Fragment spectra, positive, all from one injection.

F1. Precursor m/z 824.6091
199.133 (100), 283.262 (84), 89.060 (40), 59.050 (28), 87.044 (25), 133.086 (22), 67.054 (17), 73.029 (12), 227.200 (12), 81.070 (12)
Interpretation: Small ions: 89.060 C4H9O2+, 87.044 C4H7O2+, 81.070 C6H9+, 73.029 C3H5O2+, 67.054 C5H7+, 59.050 C3H7O+. Commonly read as 89.060 (polyethylene glycol unit), though other structures fit. No confident formula. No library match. It comes off at 8.8 min.

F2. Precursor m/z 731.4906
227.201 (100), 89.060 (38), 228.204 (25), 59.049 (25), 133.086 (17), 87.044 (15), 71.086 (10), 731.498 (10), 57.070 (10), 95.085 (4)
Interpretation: Likely formula C37H72O12 ([M+Na]+, ion C37H72NaO12+). This ion alone may not settle the call. Confidence 0.84. It comes off at 8.8 min.
Annotated peaks: m/z 731.498 C37H72NaO12+ precursor; m/z 227.201 C14H27O2+; m/z 95.085 C7H11+; m/z 89.060 C4H9O2+; m/z 87.044 C4H7O2+; m/z 71.086 C5H11+; m/z 59.049 C3H7O+; m/z 57.070 C4H9+

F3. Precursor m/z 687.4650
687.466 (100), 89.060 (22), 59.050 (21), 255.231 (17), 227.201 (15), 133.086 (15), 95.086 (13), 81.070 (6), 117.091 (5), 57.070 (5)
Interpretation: Likely formula C35H68O11 ([M+Na]+, ion C35H68NaO11+). This ion alone may not settle the call. Confidence 0.78. It comes off at 8.9 min.
Annotated peaks: m/z 687.466 C35H68NaO11+ precursor; m/z 255.231 C16H31O2+; m/z 227.201 C14H27O2+; m/z 117.091 C6H13O2+; m/z 95.086 C7H11+; m/z 89.060 C4H9O2+; m/z 81.070 C6H9+; m/z 59.050 C3H7O+; m/z 57.070 C4H9+

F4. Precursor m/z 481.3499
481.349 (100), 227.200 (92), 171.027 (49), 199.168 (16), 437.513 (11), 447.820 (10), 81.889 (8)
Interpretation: Likely formula C26H50O6 ([M+Na]+, ion C26H50NaO6+). Class: Fatty Acyls. This ion alone may not settle the call. Confidence 0.86. It comes off at 8.9 min.
Annotated peaks: m/z 481.349 C26H50NaO6+ precursor; m/z 227.200 C14H27O2+; m/z 199.168 C12H23O2+; m/z 171.027 C5H8NaO5+

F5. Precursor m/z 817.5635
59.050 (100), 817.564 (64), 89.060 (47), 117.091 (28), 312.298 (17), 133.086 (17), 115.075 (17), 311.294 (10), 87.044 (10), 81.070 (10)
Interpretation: Tentatively CCCCCCCCCCCC(=O)OCCOCCOCCOCCOCCOCCOCCOCCOCCOCCOC(=O)CCCCCCCCC or a related isomer (C42H82O13, [M+Na]+). A better scan would help confirm this. Confidence 0.59. It comes off at 9.0 min.
Annotated peaks: m/z 817.564 C42H82NaO13+ precursor; m/z 311.294 C20H39O2+; m/z 117.091 C6H13O2+; m/z 115.075 C6H11O2+; m/z 89.060 C4H9O2+; m/z 87.044 C4H7O2+; m/z 81.070 C6H9+; m/z 59.050 C3H7O+
Candidates for C42H82O13 [M+Na]+, with the chance of each: CCCCCCCCCCCC(=O)OCCOCCOCCOCCOCCOCCOCCOCCOCCOCCOC(=O)CCCCCCCCC 59%; not listed 41%

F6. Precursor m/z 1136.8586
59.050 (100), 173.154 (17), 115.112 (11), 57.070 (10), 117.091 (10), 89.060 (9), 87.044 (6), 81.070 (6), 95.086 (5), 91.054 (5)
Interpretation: Small ions: 173.154 C10H21O2+, 95.086 C7H11+, 91.054 C7H7+, 89.060 C4H9O2+, 87.044 C4H7O2+, 81.070 C6H9+, 59.050 C3H7O+, 57.070 C4H9+. No confident formula. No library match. It comes off at 8.9 min.

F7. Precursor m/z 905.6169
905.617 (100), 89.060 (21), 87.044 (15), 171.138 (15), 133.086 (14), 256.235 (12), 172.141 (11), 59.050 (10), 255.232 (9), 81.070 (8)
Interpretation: Likely formula C46H90O15 ([M+Na]+, ion C46H90NaO15+). This ion alone may not settle the call. Confidence 0.90. It comes off at 8.8 min.
Annotated peaks: m/z 905.617 C46H90NaO15+ precursor; m/z 255.232 C16H31O2+; m/z 171.138 C10H19O2+; m/z 89.060 C4H9O2+; m/z 87.044 C4H7O2+; m/z 81.070 C6H9+; m/z 59.050 C3H7O+

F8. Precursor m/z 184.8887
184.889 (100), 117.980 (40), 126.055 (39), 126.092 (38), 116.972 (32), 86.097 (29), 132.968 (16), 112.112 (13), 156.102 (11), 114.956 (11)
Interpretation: Reads as inorganic or metal-containing ion. A better scan would help confirm this. Confidence 0.78. It comes off at 8.9 min.

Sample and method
Species: Homo sapiens
Instrument: Q Exactive
Study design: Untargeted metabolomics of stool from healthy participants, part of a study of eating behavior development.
This injection: extract: ethanol-water (9:1); method: C18 RP-UHPLC, Q Exactive, positive mode; material: stool; clinical group: healthy
Title: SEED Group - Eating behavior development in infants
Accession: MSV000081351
